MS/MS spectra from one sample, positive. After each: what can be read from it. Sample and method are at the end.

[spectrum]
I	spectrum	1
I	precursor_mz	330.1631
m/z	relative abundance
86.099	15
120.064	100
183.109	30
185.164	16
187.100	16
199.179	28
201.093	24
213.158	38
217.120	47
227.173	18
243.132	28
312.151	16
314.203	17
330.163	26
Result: Losses from the precursor: H2O to 312.151. Ion formula probably C14H24N3O6+. A better scan would help confirm this. Estimated probability 0.70. Elutes at 1.3 min.

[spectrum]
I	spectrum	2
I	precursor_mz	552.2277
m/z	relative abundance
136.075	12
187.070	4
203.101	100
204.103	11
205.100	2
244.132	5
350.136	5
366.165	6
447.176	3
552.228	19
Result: [M+H]+ of C24H33N5O10; a weak lead is CC(NC(=O)C(N)CC(=O)O)C(=O)NC(Cc1ccc(O)cc1)C(=O)N1CCCC1C(=O)NC(CO)C(=O)O or something close to it. Class: Polypeptides. Estimated probability 0.52. Elutes at 1.6 min.
Ranked candidates for C24H33N5O10 [M+H]+: CC(NC(=O)C(N)CC(=O)O)C(=O)NC(Cc1ccc(O)cc1)C(=O)N1CCCC1C(=O)NC(CO)C(=O)O: 52% | other: 48%

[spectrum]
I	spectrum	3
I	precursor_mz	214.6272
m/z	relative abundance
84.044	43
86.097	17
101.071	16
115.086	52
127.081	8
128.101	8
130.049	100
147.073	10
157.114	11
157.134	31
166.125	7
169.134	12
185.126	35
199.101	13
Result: No confident match or formula. Elutes at 1.6 min.

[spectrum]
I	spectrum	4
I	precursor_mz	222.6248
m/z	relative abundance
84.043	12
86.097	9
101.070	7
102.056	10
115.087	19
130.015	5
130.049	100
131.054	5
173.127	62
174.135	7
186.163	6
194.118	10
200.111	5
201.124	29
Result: Unassigned. Elutes at 1.6 min.

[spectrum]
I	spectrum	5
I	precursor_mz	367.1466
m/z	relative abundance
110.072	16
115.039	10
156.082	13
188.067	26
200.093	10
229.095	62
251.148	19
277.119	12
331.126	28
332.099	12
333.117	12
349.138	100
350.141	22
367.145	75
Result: Losses from the precursor: H2O to 349.138, 2 H2O to 331.126. Ion C17H23N2O7+, likely [M+H]+ of C17H22N2O7; structure open. A better scan would help confirm this. Estimated probability 0.92. Elutes at 1.3 min.

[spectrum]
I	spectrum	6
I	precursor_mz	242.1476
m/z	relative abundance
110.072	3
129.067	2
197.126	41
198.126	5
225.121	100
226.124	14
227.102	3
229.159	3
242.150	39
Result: Losses from the precursor: NH3 to 225.121, CH3NO to 197.126. Elutes at 1.8 min.

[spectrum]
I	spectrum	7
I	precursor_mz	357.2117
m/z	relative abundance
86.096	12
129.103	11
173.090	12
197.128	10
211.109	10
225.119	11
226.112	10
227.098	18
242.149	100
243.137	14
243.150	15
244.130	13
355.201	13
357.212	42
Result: Small ions: 86.096 C5H12N+. Elutes at 1.4 min.

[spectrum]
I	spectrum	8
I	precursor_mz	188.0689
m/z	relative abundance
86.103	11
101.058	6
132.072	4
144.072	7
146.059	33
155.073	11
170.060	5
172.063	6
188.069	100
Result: Losses from the precursor: C2H2O to 146.059. Composition C11H10NO2+; not identified further. A better scan would help confirm this. Elutes at 1.5 min.

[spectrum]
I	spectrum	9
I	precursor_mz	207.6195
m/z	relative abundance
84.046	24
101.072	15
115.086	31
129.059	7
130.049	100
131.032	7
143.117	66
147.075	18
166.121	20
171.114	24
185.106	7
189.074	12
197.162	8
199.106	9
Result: No confident match or formula. Elutes at 1.8 min.

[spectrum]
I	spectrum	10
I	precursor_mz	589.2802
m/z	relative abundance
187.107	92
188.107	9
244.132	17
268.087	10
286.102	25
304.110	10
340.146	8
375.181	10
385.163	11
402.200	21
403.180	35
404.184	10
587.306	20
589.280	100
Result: Ion formula probably C24H41N6O11+. Estimated probability 0.75. Elutes at 1.6 min.

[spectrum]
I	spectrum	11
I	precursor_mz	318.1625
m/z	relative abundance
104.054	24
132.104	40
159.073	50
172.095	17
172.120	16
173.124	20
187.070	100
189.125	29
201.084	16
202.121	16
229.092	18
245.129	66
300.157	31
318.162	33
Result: Ion formula probably C13H24N3O6+. A better scan would help confirm this. Estimated probability 0.75. Elutes at 1.3 min.
Ranked candidates for C13H23N3O6 [M+H]+: Glu-Gly-Ile, CCC(C)C(NC(=O)CNC(=O)C(N)CCC(=O)O)C(=O)O: 12% | Glu-Gly-Leu, CC(C)CC(NC(=O)CNC(=O)C(N)CCC(=O)O)C(=O)O: 4% | other: 84%

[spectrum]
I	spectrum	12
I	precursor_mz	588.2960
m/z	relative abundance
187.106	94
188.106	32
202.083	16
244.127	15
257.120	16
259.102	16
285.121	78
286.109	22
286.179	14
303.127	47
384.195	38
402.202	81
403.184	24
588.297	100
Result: Ion formula probably C24H42N7O10+. A better scan would help confirm this. Estimated probability 0.76. Elutes at 1.3 min.

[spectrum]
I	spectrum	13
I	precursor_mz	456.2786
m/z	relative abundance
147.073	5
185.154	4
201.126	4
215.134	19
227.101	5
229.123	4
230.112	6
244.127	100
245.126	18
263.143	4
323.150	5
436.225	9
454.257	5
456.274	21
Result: Ion C21H38N5O6+, likely [M+H]+ of C21H37N5O6; structure open. Estimated probability 0.70. Elutes at 1.6 min.
Ranked candidates for C21H37N5O6 [M+H]+: CCC(C)C(N)C(=O)NC(C(=O)N1CCCC1C(=O)NC(CCC(N)=O)C(=O)O)C(C)C (in silico): 6% | CC(C)CC(N)C(=O)NC(C(=O)N1CCCC1C(=O)NC(CCC(N)=O)C(=O)O)C(C)C (in silico): 4% | other: 90%

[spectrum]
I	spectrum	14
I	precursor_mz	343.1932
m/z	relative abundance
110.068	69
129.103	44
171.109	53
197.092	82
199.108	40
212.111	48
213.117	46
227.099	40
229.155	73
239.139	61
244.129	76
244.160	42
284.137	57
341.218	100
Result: Ion formula probably C15H27N4O5+. A better scan would help confirm this. Estimated probability 0.57. Elutes at 1.3 min.

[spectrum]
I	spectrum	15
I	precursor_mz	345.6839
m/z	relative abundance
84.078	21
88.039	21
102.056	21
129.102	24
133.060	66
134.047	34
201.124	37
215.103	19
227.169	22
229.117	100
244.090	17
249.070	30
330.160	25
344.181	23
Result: Small ions: 102.056 C4H8NO2+, 88.039 C3H6NO2+. Elutes at 1.8 min.

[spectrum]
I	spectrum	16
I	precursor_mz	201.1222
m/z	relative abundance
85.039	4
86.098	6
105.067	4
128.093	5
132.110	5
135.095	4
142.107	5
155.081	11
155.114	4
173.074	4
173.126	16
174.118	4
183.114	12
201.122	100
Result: Losses from the precursor: CO to 173.126, C2H6O to 155.081. Ion C9H17N2O3+, likely [M+H]+ of C9H16N2O3; structure open. Class: Carboxylic acids and derivatives. A better scan would help confirm this. Estimated probability 0.92. Elutes at 1.3 min.
Ranked candidates for C9H16N2O3 [M+H]+: CC(C)CC1N=C(O)C(CO)N=C1O: 29% | Cyclo-(Ile-Ser), CCC(C)C1NC(=O)C(CO)NC1=O: 14% | 1,3-diethyl-6-(hydroxymethyl)piperazine-2,5-dione, CCC1NC(=O)C(CO)N(CC)C1=O: 5% | other: 52%

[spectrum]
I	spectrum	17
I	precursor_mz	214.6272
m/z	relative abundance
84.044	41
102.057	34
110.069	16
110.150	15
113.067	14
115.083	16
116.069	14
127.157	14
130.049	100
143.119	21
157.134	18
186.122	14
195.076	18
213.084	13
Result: Unassigned. Elutes at 1.3 min.

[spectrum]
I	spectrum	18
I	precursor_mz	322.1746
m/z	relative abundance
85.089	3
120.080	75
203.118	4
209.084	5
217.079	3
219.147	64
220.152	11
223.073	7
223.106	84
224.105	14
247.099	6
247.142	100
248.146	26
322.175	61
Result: Losses from the precursor: C2H5NO2 to 247.142. Likely Val-Phe-Gly, CC(C)C(N)C(=O)NC(Cc1ccccc1)C(=O)NCC(=O)O or a close isomer (C16H23N3O4, [M+H]+). Class: Polypeptides. Estimated probability 0.76. Elutes at 1.7 min.
Ranked candidates for C16H23N3O4 [M+H]+: Val-Phe-Gly, CC(C)C(N)C(=O)NC(Cc1ccccc1)C(=O)NCC(=O)O: 76% | other: 24%

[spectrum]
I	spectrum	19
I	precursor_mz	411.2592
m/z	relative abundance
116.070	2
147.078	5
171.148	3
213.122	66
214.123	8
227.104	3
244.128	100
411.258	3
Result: Likely CC(C)C(N)C(=O)NC(C(=O)N1CCCC1C(=O)N1CCCC1C(=O)O)C(C)C or a close isomer (C20H34N4O5, [M+H]+). Estimated probability 0.74. Elutes at 1.7 min.
Ranked candidates for C20H34N4O5 [M+H]+: CC(C)C(N)C(=O)NC(C(=O)N1CCCC1C(=O)N1CCCC1C(=O)O)C(C)C: 74% | other: 26%

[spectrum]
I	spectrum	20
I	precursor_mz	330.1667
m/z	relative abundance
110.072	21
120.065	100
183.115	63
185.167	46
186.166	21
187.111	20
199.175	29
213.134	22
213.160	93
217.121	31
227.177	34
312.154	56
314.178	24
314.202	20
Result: Losses from the precursor: H2O to 312.154. Ion formula probably C14H24N3O6+. A better scan would help confirm this. Estimated probability 0.70. Elutes at 1.3 min.

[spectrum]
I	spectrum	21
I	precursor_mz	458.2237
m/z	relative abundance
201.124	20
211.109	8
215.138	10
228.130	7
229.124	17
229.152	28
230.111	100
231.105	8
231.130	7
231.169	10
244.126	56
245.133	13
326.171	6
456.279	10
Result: Ion C19H32N5O8+, likely [M+H]+ of C19H31N5O8; structure open. Estimated probability 0.76. Elutes at 1.4 min.
Ranked candidates for C19H31N5O8 [M+H]+: CC(C)C(NC(=O)C(N)CCC(=O)O)C(=O)N1CCCC1C(=O)NC(CC(N)=O)C(=O)O (in silico): 16% | other: 84%

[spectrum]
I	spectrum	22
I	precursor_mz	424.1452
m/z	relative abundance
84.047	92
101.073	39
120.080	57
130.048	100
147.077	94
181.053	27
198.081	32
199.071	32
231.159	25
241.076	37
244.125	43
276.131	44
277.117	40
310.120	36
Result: Unassigned. Elutes at 1.4 min.

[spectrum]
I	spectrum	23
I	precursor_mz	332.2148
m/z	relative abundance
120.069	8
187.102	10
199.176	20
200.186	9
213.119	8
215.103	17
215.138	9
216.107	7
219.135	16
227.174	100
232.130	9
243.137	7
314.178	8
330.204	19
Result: Tentative formulas, best first: C15H30N3O5+ 0.09. Elutes at 1.6 min.

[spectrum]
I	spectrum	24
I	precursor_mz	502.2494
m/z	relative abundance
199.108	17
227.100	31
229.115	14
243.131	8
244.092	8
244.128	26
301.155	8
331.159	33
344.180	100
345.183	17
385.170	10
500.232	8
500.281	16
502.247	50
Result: Unknown. Elutes at 1.8 min.

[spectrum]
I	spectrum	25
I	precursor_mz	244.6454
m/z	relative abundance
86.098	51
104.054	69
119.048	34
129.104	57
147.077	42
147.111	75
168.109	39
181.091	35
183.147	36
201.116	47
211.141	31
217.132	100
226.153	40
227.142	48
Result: Not annotated. Elutes at 1.3 min.

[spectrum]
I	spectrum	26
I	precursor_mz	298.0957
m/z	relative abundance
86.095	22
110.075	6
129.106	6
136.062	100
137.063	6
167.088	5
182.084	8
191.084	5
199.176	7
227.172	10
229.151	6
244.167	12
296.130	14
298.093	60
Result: Tentatively 5'-methylthioadenosine, CSCC1OC(n2cnc3c(N)ncnc32)C(O)C1O (C11H15N5O3S, [M+H]+). A better scan would help confirm this. Estimated probability 0.53. Elutes at 1.7 min.
Ranked candidates for C11H15N5O3S [M+H]+: 5'-methylthioadenosine, CSCC1OC(n2cnc3c(N)ncnc32)C(O)C1O: 53% | CSC1C(O)C(CO)OC1n1cnc2c(N)ncnc21: 13% | CC1(n2cnc3c(N)ncnc32)OC(CO)C(O)C1S: 4% | CC(O)C1OC(n2cnc3c(N)ncnc32)C(S)C1O: 3% | other: 27%

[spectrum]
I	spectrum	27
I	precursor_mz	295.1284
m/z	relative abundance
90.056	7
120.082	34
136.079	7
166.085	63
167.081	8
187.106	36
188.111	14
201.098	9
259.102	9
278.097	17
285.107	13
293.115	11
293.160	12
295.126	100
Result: Losses from the precursor: C5H7NO3 to 166.085. Tentatively Glutamylphenylalanine, NC(CCC(=O)NC(Cc1ccccc1)C(=O)O)C(=O)O (C14H18N2O5, [M+H]+). Class: Carboxylic acids and derivatives. Estimated probability 0.58. Elutes at 1.5 min.
Ranked candidates for C14H18N2O5 [M+H]+: Glutamylphenylalanine, NC(CCC(=O)NC(Cc1ccccc1)C(=O)O)C(=O)O: 58% | CC(=O)NC(CO)C(=O)NC(Cc1ccccc1)C(=O)O: 9% | 4-amino-4-[(1-carboxy-2-phenylethyl)carbamoyl]butanoic acid, NC(CCC(=O)O)C(=O)NC(Cc1ccccc1)C(=O)O: 3% | other: 30%

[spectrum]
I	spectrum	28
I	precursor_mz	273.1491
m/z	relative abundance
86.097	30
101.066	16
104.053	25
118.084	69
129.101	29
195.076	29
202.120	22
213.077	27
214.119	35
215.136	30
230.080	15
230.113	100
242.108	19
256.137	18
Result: Losses from the precursor: CH5N to 242.108. Small ions: 118.084 C5H12NO2+, 86.097 C5H12N+. Possible markers: 86.097 (leucine or isoleucine immonium). Elutes at 1.7 min.

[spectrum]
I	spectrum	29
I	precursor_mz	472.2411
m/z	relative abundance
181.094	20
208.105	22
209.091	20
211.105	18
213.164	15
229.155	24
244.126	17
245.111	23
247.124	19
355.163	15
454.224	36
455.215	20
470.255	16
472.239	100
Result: Losses from the precursor: NH3 to 455.215. Ion C20H34N5O8+, likely [M+H]+ of C20H33N5O8; structure open. A better scan would help confirm this. Estimated probability 0.72. Elutes at 1.7 min.

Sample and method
Source: Staphylococcus pasteuri
Acquired on: maXis
Study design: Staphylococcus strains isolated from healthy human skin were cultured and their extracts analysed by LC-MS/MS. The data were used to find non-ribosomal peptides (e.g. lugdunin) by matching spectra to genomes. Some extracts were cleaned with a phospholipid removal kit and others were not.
Extract: methanol
Medium: Tryptic Soy Broth
Material: bacterial culture supernatant extract
Setting: healthy human skin isolate
Dataset: Staphylococcus healthy skin isolates
Repository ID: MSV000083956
